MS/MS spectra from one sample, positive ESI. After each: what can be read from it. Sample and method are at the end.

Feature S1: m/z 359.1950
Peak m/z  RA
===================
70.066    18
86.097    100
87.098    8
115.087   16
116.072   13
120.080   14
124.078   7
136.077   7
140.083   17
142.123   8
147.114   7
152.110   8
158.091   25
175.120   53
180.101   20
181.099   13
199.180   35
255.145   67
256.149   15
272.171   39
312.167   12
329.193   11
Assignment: Fragments with one fitting formula: 120.080 C8H10N+, 115.087 C5H11N2O+, 86.097 C5H12N+. Commonly read as 86.097 (leucine or isoleucine immonium), though other structures fit. Observed at 3.6 min.

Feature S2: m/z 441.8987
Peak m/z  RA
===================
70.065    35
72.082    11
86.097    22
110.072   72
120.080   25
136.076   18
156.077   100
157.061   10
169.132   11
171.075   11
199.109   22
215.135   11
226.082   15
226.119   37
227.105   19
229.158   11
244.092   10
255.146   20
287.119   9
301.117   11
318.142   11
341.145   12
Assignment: Fragments with one fitting formula: 157.061 C6H9N2O3+, 156.077 C6H10N3O2+, 70.065 C4H8N+. Commonly read as 70.065 (proline immonium), though other structures fit. Observed at 3.3 min.

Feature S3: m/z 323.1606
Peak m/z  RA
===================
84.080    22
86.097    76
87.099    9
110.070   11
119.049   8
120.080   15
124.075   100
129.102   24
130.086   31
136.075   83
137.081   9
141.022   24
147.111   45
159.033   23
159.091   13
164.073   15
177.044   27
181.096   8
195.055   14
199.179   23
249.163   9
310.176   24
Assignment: C16H23N2O5+; most likely C16H22N2O5 as [M+H]+. No structure assigned. Confidence 0.87. Observed at 3.6 min.
Peak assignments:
84.080 C5H10N+
86.097 C5H12N+
119.049 C8H7O+
120.080 C8H10N+
124.075 C7H10NO+
129.102 C6H13N2O+
130.086 C6H12NO2+
136.075 C8H10NO+
159.091 C10H11N2+
181.096 C9H13N2O2+

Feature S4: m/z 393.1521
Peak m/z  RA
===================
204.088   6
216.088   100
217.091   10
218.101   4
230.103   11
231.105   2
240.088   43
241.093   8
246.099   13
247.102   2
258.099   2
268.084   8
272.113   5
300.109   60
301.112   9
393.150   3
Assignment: Tentatively COC(=O)NC(C(=O)OC)C(O)Cc1c(C)nc2n(C)c3nc[nH]c3c(=O)n12 (C16H20N6O6, [M+H]+). Confidence 0.66. Observed at 3.4 min.
Peak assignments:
216.088 C10H10N5O+
240.088 C12H10N5O+
246.099 C11H12N5O2+
300.109 C14H14N5O3+
393.150 C16H21N6O6+ (precursor)
Chance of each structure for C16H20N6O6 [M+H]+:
COC(=O)NC(C(=O)OC)C(O)Cc1c(C)nc2n(C)c3nc[nH]c3c(=O)n12: 0.66
COC(=O)NC(CC(O)c1c(C)nc2n(C)c3nc[nH]c3c(=O)n12)C(=O)OC (in silico): 0.03
other: 0.31

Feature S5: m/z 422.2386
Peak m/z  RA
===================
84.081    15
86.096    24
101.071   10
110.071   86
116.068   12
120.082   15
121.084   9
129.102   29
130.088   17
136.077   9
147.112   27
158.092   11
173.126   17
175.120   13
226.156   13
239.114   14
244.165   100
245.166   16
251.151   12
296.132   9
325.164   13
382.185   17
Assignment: Fragments with one fitting formula: 158.092 C6H12N3O2+, 147.112 C6H15N2O2+, 129.102 C6H13N2O+, 110.071 C5H8N3+, 101.071 C4H9N2O+, 86.096 C5H12N+, 84.081 C5H10N+. Commonly read as 110.071 (histidine immonium), 86.096 (leucine or isoleucine immonium), 84.081 (lysine or pipecolate immonium), though other structures fit. Observed at 3.4 min.

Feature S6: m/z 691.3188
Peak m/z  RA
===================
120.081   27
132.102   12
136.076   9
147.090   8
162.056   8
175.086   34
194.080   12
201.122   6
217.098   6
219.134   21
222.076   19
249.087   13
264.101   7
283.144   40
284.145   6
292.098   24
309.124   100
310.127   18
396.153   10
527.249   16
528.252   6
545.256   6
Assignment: Best ion formula, uncertain: C33H47N4O12+. Confidence 0.71. Observed at 3.7 min.
Peak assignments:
120.081 C8H10N+
132.102 C6H14NO2+
136.076 C8H10NO+
175.086 C10H11N2O+
194.080 C8H10N4O2+•
217.098 C12H13N2O2+
219.134 C9H19N2O4+
222.076 C11H12NO4+
249.087 C12H13N2O4+
264.101 C17H14NO2+
283.144 C17H19N2O2+
292.098 C6H18N3O10+
309.124 C18H17N2O3+

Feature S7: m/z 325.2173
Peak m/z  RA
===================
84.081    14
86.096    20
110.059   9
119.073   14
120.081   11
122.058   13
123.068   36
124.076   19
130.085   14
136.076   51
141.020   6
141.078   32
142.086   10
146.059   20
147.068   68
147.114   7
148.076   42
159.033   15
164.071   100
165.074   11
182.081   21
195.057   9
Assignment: Fragments with one fitting formula: 124.076 C7H10NO+, 120.081 C8H10N+, 86.096 C5H12N+, 84.081 C5H10N+. Commonly read as 86.096 (leucine or isoleucine immonium), though other structures fit. Observed at 3.6 min.

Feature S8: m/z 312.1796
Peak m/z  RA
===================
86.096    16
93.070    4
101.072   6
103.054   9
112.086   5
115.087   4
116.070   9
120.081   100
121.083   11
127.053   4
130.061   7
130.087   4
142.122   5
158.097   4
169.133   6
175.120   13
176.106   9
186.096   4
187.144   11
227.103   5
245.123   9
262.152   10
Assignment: Fragments with one fitting formula: 169.133 C9H17N2O+, 120.081 C8H10N+, 112.086 C5H10N3+, 103.054 C8H7+. Commonly read as 120.081 (phenylalanine immonium), though other structures fit. Observed at 3.3 min.

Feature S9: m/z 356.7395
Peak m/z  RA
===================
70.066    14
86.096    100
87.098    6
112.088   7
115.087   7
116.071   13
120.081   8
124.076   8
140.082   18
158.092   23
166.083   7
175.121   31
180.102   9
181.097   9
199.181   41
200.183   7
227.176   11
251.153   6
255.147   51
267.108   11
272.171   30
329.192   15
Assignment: Fragments with one fitting formula: 140.082 C6H10N3O+, 124.076 C7H10NO+, 120.081 C8H10N+, 116.071 C5H10NO2+, 115.087 C5H11N2O+, 86.096 C5H12N+. Commonly read as 86.096 (leucine or isoleucine immonium), though other structures fit. Observed at 3.6 min.

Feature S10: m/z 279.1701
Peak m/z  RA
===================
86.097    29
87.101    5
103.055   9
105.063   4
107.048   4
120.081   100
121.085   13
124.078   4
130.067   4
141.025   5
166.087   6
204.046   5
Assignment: Tentatively H-Phe-Leu-OH, CC(C)CC(NC(=O)C(N)Cc1ccccc1)C(=O)O or a related isomer (C15H22N2O3, [M+H]+). Class: Carboxylic acids and derivatives. Confidence 0.54. Observed at 3.7 min.
Peak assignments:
86.097 C5H12N+
103.055 C8H7+
120.081 C8H10N+
166.087 C9H12NO2+

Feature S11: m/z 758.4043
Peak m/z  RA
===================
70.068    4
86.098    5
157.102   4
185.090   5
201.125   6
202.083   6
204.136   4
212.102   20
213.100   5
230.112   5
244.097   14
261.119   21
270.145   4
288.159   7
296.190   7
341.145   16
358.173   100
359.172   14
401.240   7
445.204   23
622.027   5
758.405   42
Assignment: Best ion formula, uncertain: C32H56N9O12+. Confidence 0.67. Observed at 3.5 min.
Peak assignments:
212.102 C7H12N6O2+•
244.097 C14H14NO3+
261.119 C9H17N4O5+
270.145 C12H20N3O4+
288.159 C17H22NO3+
445.204 C17H29N6O8+
758.405 C32H56N9O12+ (precursor)

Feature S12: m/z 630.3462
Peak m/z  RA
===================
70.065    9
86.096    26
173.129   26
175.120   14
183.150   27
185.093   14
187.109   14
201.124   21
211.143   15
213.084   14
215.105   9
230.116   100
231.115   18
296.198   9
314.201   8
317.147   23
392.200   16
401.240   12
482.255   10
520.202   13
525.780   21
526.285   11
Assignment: C27H48N7O10+; most likely C27H47N7O10 as [M+H]+. No structure assigned. A better scan would help confirm this. Confidence 0.90. Observed at 3.5 min.
Peak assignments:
70.065 C4H8N+
86.096 C5H12N+
173.129 C8H17N2O2+
175.120 C6H15N4O2+
183.150 C10H19N2O+
185.093 C8H13N2O3+
201.124 C9H17N2O3+
211.143 C9H17N5O+•
213.084 C4H13N4O6+
215.105 C10H11N6+
230.116 C10H12N7+
296.198 C15H26N3O3+
317.147 C14H23NO7+•
392.200 C11H30N5O10+
401.240 C18H33N4O6+
482.255 C17H36N7O9+
526.285 C19H40N7O10+

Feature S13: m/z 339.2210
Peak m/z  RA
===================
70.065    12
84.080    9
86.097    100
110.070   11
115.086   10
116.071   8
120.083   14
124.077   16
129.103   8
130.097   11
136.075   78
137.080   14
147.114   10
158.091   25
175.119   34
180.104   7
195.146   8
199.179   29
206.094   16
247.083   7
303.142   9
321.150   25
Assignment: Fragments with one fitting formula: 116.071 C5H10NO2+, 115.086 C5H11N2O+, 86.097 C5H12N+, 84.080 C5H10N+, 70.065 C4H8N+. Commonly read as 86.097 (leucine or isoleucine immonium), though other structures fit. Observed at 3.7 min.

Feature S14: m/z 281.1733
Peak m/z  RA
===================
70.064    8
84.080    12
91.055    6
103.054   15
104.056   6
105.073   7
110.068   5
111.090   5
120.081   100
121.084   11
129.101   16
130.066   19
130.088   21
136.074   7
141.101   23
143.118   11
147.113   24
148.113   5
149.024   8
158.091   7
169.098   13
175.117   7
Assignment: Fragments with one fitting formula: 143.118 C7H15N2O+, 120.081 C8H10N+, 103.054 C8H7+. Commonly read as 120.081 (phenylalanine immonium), though other structures fit. Observed at 3.3 min.

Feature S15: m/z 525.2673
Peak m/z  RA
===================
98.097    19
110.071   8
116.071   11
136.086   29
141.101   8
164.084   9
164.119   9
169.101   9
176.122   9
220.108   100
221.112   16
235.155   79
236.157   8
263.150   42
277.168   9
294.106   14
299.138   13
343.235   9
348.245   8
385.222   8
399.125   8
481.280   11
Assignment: Fragments with one fitting formula: 110.071 C5H8N3+, 98.097 C6H12N+. Observed at 3.5 min.

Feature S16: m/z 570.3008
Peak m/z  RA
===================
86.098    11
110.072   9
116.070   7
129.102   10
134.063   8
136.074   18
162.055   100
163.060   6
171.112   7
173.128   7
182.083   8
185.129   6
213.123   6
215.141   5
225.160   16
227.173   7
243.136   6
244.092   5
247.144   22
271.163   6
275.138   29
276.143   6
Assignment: Fragments with one fitting formula: 129.102 C6H13N2O+, 110.072 C5H8N3+. Observed at 3.7 min.

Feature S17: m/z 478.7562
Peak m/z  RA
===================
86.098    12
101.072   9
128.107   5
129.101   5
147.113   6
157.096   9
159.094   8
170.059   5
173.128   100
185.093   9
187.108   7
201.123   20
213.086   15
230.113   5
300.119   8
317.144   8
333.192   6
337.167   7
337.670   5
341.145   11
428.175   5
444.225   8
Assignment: Fragments with one fitting formula: 173.128 C8H17N2O2+, 147.113 C6H15N2O2+, 128.107 C7H14NO+. Observed at 3.5 min.

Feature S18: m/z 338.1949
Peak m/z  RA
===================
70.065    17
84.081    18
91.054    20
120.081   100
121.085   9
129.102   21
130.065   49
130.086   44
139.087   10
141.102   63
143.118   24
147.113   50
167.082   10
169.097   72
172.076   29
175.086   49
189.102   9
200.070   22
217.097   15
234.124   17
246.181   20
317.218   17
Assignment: Fragments with one fitting formula: 147.113 C6H15N2O2+, 143.118 C7H15N2O+, 141.102 C7H13N2O+, 139.087 C7H11N2O+, 130.086 C6H12NO2+, 130.065 C9H8N+, 129.102 C6H13N2O+, 120.081 C8H10N+, 91.054 C7H7+, 84.081 C5H10N+, 70.065 C4H8N+. Commonly read as 130.065 (indole methylene), 120.081 (phenylalanine immonium), 91.054 (benzyl or tropylium), though other structures fit. Observed at 3.3 min.

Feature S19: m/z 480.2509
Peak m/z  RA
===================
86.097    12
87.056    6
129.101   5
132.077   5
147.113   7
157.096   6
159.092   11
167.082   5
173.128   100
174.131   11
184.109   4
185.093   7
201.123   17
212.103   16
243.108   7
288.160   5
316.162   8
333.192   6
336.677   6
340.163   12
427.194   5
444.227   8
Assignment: Fragments with one fitting formula: 173.128 C8H17N2O2+, 167.082 C8H11N2O2+, 159.092 C10H11N2+, 147.113 C6H15N2O2+, 87.056 C3H7N2O+. Observed at 3.4 min.

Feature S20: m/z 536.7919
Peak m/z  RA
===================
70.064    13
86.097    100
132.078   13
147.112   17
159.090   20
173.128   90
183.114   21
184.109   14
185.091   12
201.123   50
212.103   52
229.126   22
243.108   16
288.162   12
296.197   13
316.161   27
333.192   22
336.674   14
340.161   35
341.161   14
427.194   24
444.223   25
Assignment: Fragments with one fitting formula: 173.128 C8H17N2O2+, 86.097 C5H12N+. Commonly read as 86.097 (leucine or isoleucine immonium), though other structures fit. Observed at 3.8 min.

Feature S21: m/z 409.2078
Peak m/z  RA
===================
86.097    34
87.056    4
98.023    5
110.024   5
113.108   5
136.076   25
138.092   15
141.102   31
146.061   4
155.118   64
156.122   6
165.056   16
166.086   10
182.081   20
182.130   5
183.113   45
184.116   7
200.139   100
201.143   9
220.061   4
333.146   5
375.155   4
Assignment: Tentatively Asn-Leu-Tyr, CC(C)CC(NC(=O)C(N)CC(N)=O)C(=O)NC(Cc1ccc(O)cc1)C(=O)O or a related isomer (C19H28N4O6, [M+H]+). Class: Polypeptides. Confidence 0.52. Observed at 3.3 min.
Peak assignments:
86.097 C5H12N+
98.023 C4H4NO2+
110.024 C5H4NO2+
113.108 C6H13N2+
136.076 C8H10NO+
138.092 C8H12NO+
141.102 C7H13N2O+
155.118 C8H15N2O+
165.056 C9H9O3+
166.086 C9H12NO2+
182.081 C9H12NO3+
183.113 C9H15N2O2+
200.139 C9H18N3O2+
220.061 C11H10NO4+
Chance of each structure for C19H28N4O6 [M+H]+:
Asn-Leu-Tyr, CC(C)CC(NC(=O)C(N)CC(N)=O)C(=O)NC(Cc1ccc(O)cc1)C(=O)O: 0.42
Asn-Ile-Tyr, CCC(C)C(NC(=O)C(N)CC(N)=O)C(=O)NC(Cc1ccc(O)cc1)C(=O)O: 0.10
other: 0.48

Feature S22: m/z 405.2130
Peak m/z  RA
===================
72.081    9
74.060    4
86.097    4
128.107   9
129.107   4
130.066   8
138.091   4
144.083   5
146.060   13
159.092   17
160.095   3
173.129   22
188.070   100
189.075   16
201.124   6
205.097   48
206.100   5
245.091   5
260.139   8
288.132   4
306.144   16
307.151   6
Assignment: Likely CC(C)C(N)C(=O)NC(C(=O)NC(Cc1c[nH]c2ccccc12)C(=O)O)C(C)O or a close isomer (C20H28N4O5, [M+H]+). Confidence 0.73. Observed at 3.6 min.
Peak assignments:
72.081 C4H10N+
74.060 C3H8NO+
128.107 C7H14NO+
130.066 C9H8N+
146.060 C9H8NO+
159.092 C10H11N2+
173.129 C8H17N2O2+
188.070 C11H10NO2+
205.097 C11H13N2O2+
260.139 C14H18N3O2+
306.144 C15H20N3O4+
Chance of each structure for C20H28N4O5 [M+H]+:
CC(C)C(N)C(=O)NC(C(=O)NC(Cc1c[nH]c2ccccc12)C(=O)O)C(C)O: 0.73
other: 0.27

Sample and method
Source: Acinonyx jubatus
Mass spectrometer: maXis
Study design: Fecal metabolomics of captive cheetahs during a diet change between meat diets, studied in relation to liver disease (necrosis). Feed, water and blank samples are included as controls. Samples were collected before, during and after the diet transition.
Method: C18 positive ESI maXis
Health: healthy
Treatment: diet change to new meat diet
Time: DAY 6
Material: feces
Title: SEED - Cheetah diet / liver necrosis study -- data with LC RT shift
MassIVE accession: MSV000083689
